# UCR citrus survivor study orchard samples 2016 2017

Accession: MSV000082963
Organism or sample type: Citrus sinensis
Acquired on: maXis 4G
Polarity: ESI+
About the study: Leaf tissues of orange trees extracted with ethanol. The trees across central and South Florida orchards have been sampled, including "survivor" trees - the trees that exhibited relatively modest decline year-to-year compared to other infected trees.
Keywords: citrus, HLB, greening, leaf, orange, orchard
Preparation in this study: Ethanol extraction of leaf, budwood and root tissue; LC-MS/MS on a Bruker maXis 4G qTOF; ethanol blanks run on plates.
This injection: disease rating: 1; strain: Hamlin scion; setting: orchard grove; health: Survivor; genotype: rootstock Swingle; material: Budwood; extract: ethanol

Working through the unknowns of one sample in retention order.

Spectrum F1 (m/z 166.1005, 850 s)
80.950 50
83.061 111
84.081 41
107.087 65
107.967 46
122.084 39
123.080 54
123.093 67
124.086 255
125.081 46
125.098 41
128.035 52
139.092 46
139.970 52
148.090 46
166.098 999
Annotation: Precursor loses H2O to 148.090, HNCO to 123.093. By mass alone: 125.098 C8H13O+, 123.093 C7H11N2+, 107.087 C8H11+.

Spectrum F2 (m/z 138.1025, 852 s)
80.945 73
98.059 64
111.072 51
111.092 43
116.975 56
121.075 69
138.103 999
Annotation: Ion formula probably C7H12N3+. This scan alone may not settle the call.

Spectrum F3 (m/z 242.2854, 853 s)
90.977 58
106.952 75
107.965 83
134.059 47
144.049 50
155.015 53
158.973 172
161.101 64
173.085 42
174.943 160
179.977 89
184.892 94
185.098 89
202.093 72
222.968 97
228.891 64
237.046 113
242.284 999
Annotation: Ion formula probably C16H36N+.
